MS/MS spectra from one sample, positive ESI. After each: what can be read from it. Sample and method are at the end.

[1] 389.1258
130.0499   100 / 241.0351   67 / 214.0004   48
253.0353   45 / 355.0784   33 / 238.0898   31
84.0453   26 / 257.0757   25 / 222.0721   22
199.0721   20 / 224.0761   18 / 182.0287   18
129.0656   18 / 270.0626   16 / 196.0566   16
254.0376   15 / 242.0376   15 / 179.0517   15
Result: Fragments with one fitting formula: 130.0499 C5H8NO3+, 84.0453 C4H6NO+. RT = 4.7 min

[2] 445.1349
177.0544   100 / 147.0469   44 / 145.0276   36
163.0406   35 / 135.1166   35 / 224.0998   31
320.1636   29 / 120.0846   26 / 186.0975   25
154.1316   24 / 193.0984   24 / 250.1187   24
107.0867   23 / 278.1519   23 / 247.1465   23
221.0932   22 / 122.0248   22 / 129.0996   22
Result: Composition C19H25O12+; not identified further. A better scan would help confirm this. Some main peaks are unassigned, so the spectrum may be mixed. RT = 4.7 min

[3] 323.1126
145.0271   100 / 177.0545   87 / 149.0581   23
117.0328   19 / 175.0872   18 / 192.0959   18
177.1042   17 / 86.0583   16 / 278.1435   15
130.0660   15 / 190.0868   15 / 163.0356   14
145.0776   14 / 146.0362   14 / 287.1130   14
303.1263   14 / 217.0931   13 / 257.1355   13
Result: Composition C16H19O7+; not identified further. A better scan would help confirm this. Some main peaks are unassigned, so the spectrum may be mixed. RT = 4.7 min

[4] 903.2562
271.0609   100 [C15H11O5+] / 433.1126   17 [C21H21O10+] / 272.0650   14
741.2029   13 [C36H37O17+ loss of C6H10O5] / 903.2535   7 [precursor] / 742.2068   7
434.1163   4
Result: C42H47O22+; most likely C42H47O22 as [M]+. No structure assigned. RT = 4.8 min.
Ranked candidates: O=C(C=Cc1ccc(O)cc1)OCC1OC(Oc2cc3c(OC4OC(CO)C(O)C(O)C4O)cc(=O)cc-3oc2-c2ccc(O)cc2)C(OC2OC(CO)C(O)C(O)C2O)C(O)C1O as [M+H]+ (0.05); O=C(C=Cc1ccc(O)cc1)OCC1OC(OC2C(Oc3cc4c(OC5OC(CO)C(O)C(O)C5O)cc(O)cc4[o+]c3-c3ccc(O)cc3)OC(CO)C(O)C2O)C(O)C(O)C1O as [M]+ (0.05); none of these (0.90)

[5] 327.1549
222.1117   100 [C12H16NO3+ loss of C3H7NO3] / 250.1061   88 [C13H16NO4+ loss of C2H7NO2] / 274.1068   56 [C15H16NO4+ loss of 2 H2O + NH3]
224.1262   44 [C12H18NO3+ loss of C3H5NO3] / 327.1570   29 [precursor] / 166.0487   27 [C8H8NO3+ loss of C7H15NO3]
178.1228   27 [C11H16NO+ loss of C4H7NO5] / 292.1155   21 [C15H18NO5+ loss of H2O + NH3] / 249.1251   21
264.1228   21 [C14H18NO4+ loss of CH5NO2] / 251.1127   20 / 147.0528   18
194.0461   18 [C9H8NO4+ loss of C6H15NO2] / 194.1165   18 [C11H16NO2+ loss of C4H7NO4] / 162.0555   17 [C9H8NO2+ loss of C6H15NO4]
160.0410   16 / 246.1143   16 / 122.0606   15 [C7H8NO+]
Result: C15H23N2O6+; most likely C15H22N2O6 as [M+H]+. No structure assigned. RT = 4.8 min

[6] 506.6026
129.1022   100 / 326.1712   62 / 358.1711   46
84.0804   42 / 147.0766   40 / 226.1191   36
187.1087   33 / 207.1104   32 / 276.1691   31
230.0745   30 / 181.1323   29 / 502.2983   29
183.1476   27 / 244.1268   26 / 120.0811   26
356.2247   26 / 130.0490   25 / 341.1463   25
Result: Fragments with one fitting formula: 120.0811 C8H10N+, 84.0804 C5H10N+. RT = 4.8 min

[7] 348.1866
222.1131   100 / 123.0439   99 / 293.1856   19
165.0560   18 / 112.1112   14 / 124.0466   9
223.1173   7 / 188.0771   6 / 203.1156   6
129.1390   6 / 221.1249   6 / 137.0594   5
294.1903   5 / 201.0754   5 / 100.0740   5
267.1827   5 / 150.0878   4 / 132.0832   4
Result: Fragments with one fitting formula: 129.1390 C7H17N2+, 112.1112 C7H14N+. RT = 4.9 min

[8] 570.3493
245.1144   100 [C10H17N2O5+] / 185.1653   47 [C10H21N2O+] / 213.1593   28 [C11H21N2O2+]
246.1174   13 / 358.1971   11 [C16H28N3O6+] / 186.1676   9
147.0444   9 [C9H7O2+] / 271.0589   8 [C15H11O5+] / 353.1643   8 [C12H25N4O8+]
386.1790   7 [C18H28NO8+ loss of C9H20N4] / 162.0955   7 / 412.1835   6 [C17H26N5O7+ loss of C10H22O]
254.1060   6 / 283.1243   6 / 568.2515   6
194.0805   5 [C10H12NO3+] / 282.1443   5 [C13H20N3O4+] / 225.1110   5 [C12H17O4+]
Result: Best ion formula, uncertain: C27H48N5O8+. RT = 4.9 min

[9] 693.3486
693.3494   100 [precursor] / 293.1870   95 [C16H25N2O3+ (*CCCCNCCCNC(=O)CCc1ccc(O)c(O)c1)] / 222.1130   75 [C12H16NO3+]
531.3173   24 / 294.1894   23 / 163.0402   17
532.3178   12 / 223.1174   8 / 220.0982   7 [C12H14NO3+]
221.1287   6 [C12H17N2O2+] / 513.3037   6 / 271.0588   5 [C15H11O5+]
457.2292   5 [C20H33N4O8+] / 455.2141   5 / 533.3231   4
291.1717   4 [C16H23N2O3+]
Result: Likely O=C(C=Cc1ccc(O)c(O)c1)NCCCN(CCCCNCCCNC(=O)CCc1ccc(O)c(O)c1)C(=O)CCc1ccc(O)c(O)c1 (C37H48N4O9, [M+H]+). Likely class: Phenols. RT = 4.9 min.
Ranked candidates for C37H48N4O9 [M+H]+: O=C(C=Cc1ccc(O)c(O)c1)NCCCN(CCCCNCCCNC(=O)CCc1ccc(O)c(O)c1)C(=O)CCc1ccc(O)c(O)c1 (0.73); none of these (0.27)

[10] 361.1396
256.0963   100 [C15H14NO3+ loss of C3H7NO3] / 284.0923   79 [C16H14NO4+ loss of C2H7NO2] / 258.1121   43 [C15H16NO3+ loss of C3H5NO3]
308.0916   42 [C18H14NO4+ loss of 2 H2O + NH3] / 212.1083   36 [C14H14NO+ loss of C4H7NO5] / 326.1004   30 [C18H16NO5+ loss of H2O + NH3]
131.0488   25 [C9H7O+] / 298.1052   25 [C17H16NO4+ loss of CH5NO2] / 228.1016   24 [C14H14NO2+ loss of C4H7NO4]
283.1088   20 [C16H15N2O3+ loss of C2H6O3] / 103.0547   19 [C8H7+] / 160.0404   18 [C9H6NO2+]
182.0978   18 / 237.1011   17 [C15H13N2O+ loss of C3H8O5] / 285.0966   16
238.0855   15 [C15H12NO2+ loss of C3H9NO4] / 184.1134   14 / 257.1013   12
Result: C18H21N2O6+; most likely C18H20N2O6 as [M+H]+. No structure assigned. A better scan would help confirm this. RT = 5.0 min

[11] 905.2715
271.0596   100 [C15H11O5+] / 147.0442   91 [C9H7O2+] / 272.0665   27 [C15H12O5+•]
289.0701   26 [C15H13O6+] / 293.1009   25 [C15H17O6+] / 433.1155   18
121.0264   16 / 725.2040   13 [C36H37O16+ loss of C6H12O6] / 726.1976   11
287.0546   11 [C15H11O6+] / 716.9769   10 / 903.3345   10
434.1083   10 / 742.2049   9 / 241.1073   9 [C12H17O5+]
211.1117   9 [C15H15O+] / 382.2346   9 / 781.3716   9
Result: Best ion formula, uncertain: C42H49O22+. RT = 5.0 min.
Ranked candidates for C42H48O22 [M+H]+: CC1OC(OCC2OC(OC3=Cc4c(cc(O)cc4OC4OC(CO)C(O)C(O)C4O)OC3c3ccc(O)c(O)c3)C(O)C(O)C2O)C(O)C(O)C1OC(=O)C=Cc1ccc(O)cc1 (0.12); CC1OC(OCC2OC(OC3=Cc4c(cc(O)cc4OC4OC(COC(=O)C=Cc5ccc(O)cc5)C(O)C(O)C4O)OC3c3ccc(O)c(O)c3)C(O)C(O)C2O)C(O)C(O)C1O (0.08); COc1cc(CCC(=O)OCC2OC(Oc3cc4oc(-c5ccc(O)cc5)cc(=O)c4c(O)c3C3OC(CO)C(O)C(O)C3OC3OCC(O)C(O)C3O)C(O)C(O)C2O)ccc1O (0.05); O=C(C=Cc1ccc(O)cc1)OCC1OC(OC2=Cc3c(cc(O)cc3OC3OC(CO)C(O)C(O)C3O)OC2c2ccc(O)cc2)C(OC2OC(CO)C(O)C(O)C2O)C(O)C1O (0.04); none of these (0.71)

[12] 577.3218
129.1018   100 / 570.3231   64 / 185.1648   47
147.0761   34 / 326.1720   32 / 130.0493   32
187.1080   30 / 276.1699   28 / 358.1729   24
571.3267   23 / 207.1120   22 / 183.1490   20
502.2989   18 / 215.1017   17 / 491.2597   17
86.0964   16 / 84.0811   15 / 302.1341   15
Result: Fragments with one fitting formula: 130.0493 C5H8NO3+, 86.0964 C5H12N+, 84.0811 C5H10N+. RT = 5.0 min

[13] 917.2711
271.0609   100 [C15H11O5+] / 301.0713   21 [C16H13O6+] / 272.0636   16
755.2191   16 [C37H39O17+ loss of C6H10O5] / 433.1122   12 [C21H21O10+] / 917.2686   9 [precursor]
756.2195   6
Result: C43H49O22+; most likely C43H49O22 as [M]+. No structure assigned. RT = 5.0 min.
Ranked candidates for C43H49O22 [M]+: Pelargonidin 3-(4'''-feruloylrutinoside)-5-glucoside, COc1cc(C=CC(=O)OC2C(C)OC(OCC3OC(Oc4cc5c(OC6OC(CO)C(O)C(O)C6O)cc(O)cc5[o+]c4-c4ccc(O)cc4)C(O)C(O)C3O)C(O)C2O)ccc1O (0.27); none of these (0.73)

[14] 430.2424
216.1237   100 [C10H18NO4+] / 159.0647   38 [C7H11O4+ (*CCOC(=O)CCC(=O)OC)] / 123.1168   20 [C9H15+]
115.0380   16 [C5H7O3+ (*C(=O)CCC(=O)OC)] / 430.2444   13 [precursor] / 99.0418   10
217.1234   10 [C14H17O2+] / 167.0860   8 [C13H11+] / 102.0916   8 [C5H12NO+]
127.0341   5 / 352.1894   5 / 218.1222   5
84.0874   5 / 96.0879   5 / 160.0713   5
176.0935   4 / 198.0928   4 / 229.1322   4
Result: Likely COC(=O)CCC(=O)OCCN1C(C)(C)CC(OC(=O)CCC(=O)OC)CC1(C)C (C21H35NO8, [M+H]+). RT = 5.0 min.
Ranked candidates for C21H35NO8 [M+H]+: COC(=O)CCC(=O)OCCN1C(C)(C)CC(OC(=O)CCC(=O)OC)CC1(C)C (0.75); none of these (0.25)

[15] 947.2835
301.0705   100 [C16H13O6+] / 785.2272   23 [C38H41O18+ loss of C6H10O5] / 302.0735   19
463.1238   14 [C22H23O11+] / 947.2800   12 [precursor] / 786.2267   8
147.0408   6 / 271.0603   6 [C15H11O5+] / 464.1278   5
Result: [M]+ of C44H51O23; a weak lead is COc1cc(C=CC(=O)OC2C(C)OC(OCC3OC(Oc4cc5c(OC6OC(CO)C(O)C(O)C6O)cc(O)cc5[o+]c4-c4ccc(O)c(OC)c4)C(O)C(O)C3O)C(O)C2O)ccc1O or something close to it. RT = 5.1 min.
Ranked candidates for C44H51O23 [M]+: COc1cc(C=CC(=O)OC2C(C)OC(OCC3OC(Oc4cc5c(OC6OC(CO)C(O)C(O)C6O)cc(O)cc5[o+]c4-c4ccc(O)c(OC)c4)C(O)C(O)C3O)C(O)C2O)ccc1O (0.16); none of these (0.84)

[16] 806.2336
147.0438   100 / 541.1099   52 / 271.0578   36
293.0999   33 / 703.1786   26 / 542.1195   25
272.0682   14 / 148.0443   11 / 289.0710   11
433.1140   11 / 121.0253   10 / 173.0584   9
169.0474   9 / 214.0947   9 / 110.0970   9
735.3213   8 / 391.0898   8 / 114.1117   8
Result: Fragments with one fitting formula: 110.0970 C7H12N+. RT = 5.1 min

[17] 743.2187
147.0443   100 [C9H7O2+] / 271.0598   77 [C15H11O5+] / 121.0285   47 [C7H5O2+]
289.0692   37 [C15H13O6+] / 293.1016   35 [C15H17O6+] / 148.0471   16
272.0626   13 / 294.1051   9 / 169.0517   7
433.1140   7 [C21H21O10+] / 111.0435   7 [C6H7O2+] / 257.0844   6
122.0302   6 / 187.0805   6 / 290.0734   5
725.2124   5 [C36H37O16+ loss of H2O] / 381.0966   4 [C21H17O7+] / 165.0532   4 [C9H9O3+]
Result: C36H39O17+; most likely C36H38O17 as [M+H]+. No structure assigned. RT = 5.1 min

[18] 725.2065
271.0613   100 [C15H11O5+] / 272.0621   29 / 147.0438   12 [C9H7O2+]
293.1021   10 [C15H17O6+] / 622.0278   9 / 723.2950   7
109.0564   6 / 493.2048   6 / 722.2692   6
162.0663   6 / 164.0849   5 / 451.1872   5 [C30H27O4+]
723.3342   5 / 486.2570   5 / 331.2144   5
273.0729   5 / 187.0896   5 / 200.1165   5
Result: C36H37O16+; most likely C36H36O16 as [M+H]+. No structure assigned. RT = 5.1 min.
Ranked candidates for C36H37O16 [M]+: Pelargonidin 3-(4'''-p-coumarylrutinoside), CC1OC(OCC2OC(Oc3cc4c(O)cc(O)cc4[o+]c3-c3ccc(O)cc3)C(O)C(O)C2O)C(O)C(O)C1OC(=O)C=Cc1ccc(O)cc1 (0.15); none of these (0.85)

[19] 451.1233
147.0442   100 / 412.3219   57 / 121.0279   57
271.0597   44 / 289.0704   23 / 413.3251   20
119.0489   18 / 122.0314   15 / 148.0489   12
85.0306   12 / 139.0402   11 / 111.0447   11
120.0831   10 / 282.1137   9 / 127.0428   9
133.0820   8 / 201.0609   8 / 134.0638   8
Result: Precursor loses C6H10O5 to 289.0704, C6H12O6 to 271.0597. Fragments with one fitting formula: 111.0447 C6H7O2+. RT = 5.1 min

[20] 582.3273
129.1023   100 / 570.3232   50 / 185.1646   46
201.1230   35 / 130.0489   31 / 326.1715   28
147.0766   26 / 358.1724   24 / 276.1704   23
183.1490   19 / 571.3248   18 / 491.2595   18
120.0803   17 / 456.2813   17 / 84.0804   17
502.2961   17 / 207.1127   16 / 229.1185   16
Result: Fragments with one fitting formula: 120.0803 C8H10N+, 84.0804 C5H10N+. RT = 5.1 min

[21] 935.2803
177.0543   100 [C10H9O3+] / 289.0713   77 [C15H13O6+] / 323.1116   77 [C16H19O7+]
271.0596   73 [C15H11O5+] / 121.0279   54 [C7H5O2+] / 305.1030   33 [C16H17O6+]
147.0445   28 [C9H7O2+] / 293.1030   25 [C15H17O6+] / 272.0632   25
324.1194   25 [C16H20O7+•] / 287.0525   21 [C15H11O6+] / 433.1116   19 [C21H21O10+]
301.0699   14 [C16H13O6+] / 917.2892   14 / 111.0420   13
243.0997   13 [C15H15O3+] / 115.0652   12 / 313.0709   12 [C17H13O6+]
Result: C43H51O23+; most likely C43H50O23 as [M+H]+. No structure assigned. RT = 5.2 min.
Ranked candidates for C43H50O23 [M+H]+: COc1cc(C=CC(=O)OC2C(C)OC(OCC3OC(OC4=C(c5ccc(O)c(O)c5)OC5=CC(O)C=C(OC6OC(CO)C(O)C(O)C6O)C5=C4)C(O)C(O)C3O)C(O)C2O)ccc1O (in silico) (0.16); none of these (0.84)

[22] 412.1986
353.1500   100 [C20H21N2O4+ loss of CH5N3] / 412.1950   97 [precursor] / 307.1447   68 [C19H19N2O2+ loss of C2H7N3O2]
210.0923   44 [C14H12NO+] / 354.1523   42 / 352.1642   39 [C20H22N3O3+ loss of CH4N2O]
162.0921   37 [C10H12NO+] / 188.0739   29 / 306.1584   29 [C19H20N3O+ loss of C2H6N2O3]
160.0764   28 [C10H10NO+] / 132.0789   24 / 325.1593   23
182.0962   23 [C13H12N+] / 134.0963   23 [C9H12N+] / 172.1131   23 [C12H14N+]
311.1035   19 [C17H15N2O4+ loss of C4H11N3] / 255.1199   19 [C11H17N3O4+•] / 176.0683   18 [C8H8N4O+•]
Result: C21H26N5O4+; most likely C21H25N5O4 as [M+H]+. No structure assigned. RT = 5.2 min

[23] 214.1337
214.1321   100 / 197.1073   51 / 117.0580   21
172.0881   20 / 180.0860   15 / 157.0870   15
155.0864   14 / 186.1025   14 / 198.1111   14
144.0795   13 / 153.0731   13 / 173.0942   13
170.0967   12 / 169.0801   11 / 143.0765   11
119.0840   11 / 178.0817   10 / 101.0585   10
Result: C13H16N3+; most likely C13H15N3 as [M+H]+. No structure assigned. RT = 5.3 min

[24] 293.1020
147.0432   100 [C9H7O2+ loss of C6H10O4] / 119.0500   35 [C8H7O+ loss of C7H10O5] / 148.0469   16
163.1232   13 / 91.0518   12 / 191.1200   12
139.0697   10 / 177.1067   10 / 110.0586   10
166.1280   9 / 84.0440   9 / 120.0495   9
249.1260   9 / 144.0777   8 / 234.1524   8
103.0552   8 [C8H7+ loss of C7H10O6] / 122.0600   8 / 211.0539   8
Result: C15H17O6+; most likely C15H16O6 as [M+H]+. No structure assigned. RT = 5.3 min

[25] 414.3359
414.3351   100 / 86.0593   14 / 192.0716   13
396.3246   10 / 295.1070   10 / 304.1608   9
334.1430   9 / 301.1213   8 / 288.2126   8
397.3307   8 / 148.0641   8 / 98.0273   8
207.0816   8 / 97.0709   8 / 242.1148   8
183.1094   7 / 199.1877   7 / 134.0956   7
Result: Best ion formula, uncertain: C27H44NO2+. RT = 5.3 min

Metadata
Sample origin: Solanum tuberosum
Mass spectrometer: maXis Impact
Strain: Mountain Rose
Method: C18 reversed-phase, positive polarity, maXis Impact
Material: potato tuber
Flesh color: Red
Treatment: Fries
Data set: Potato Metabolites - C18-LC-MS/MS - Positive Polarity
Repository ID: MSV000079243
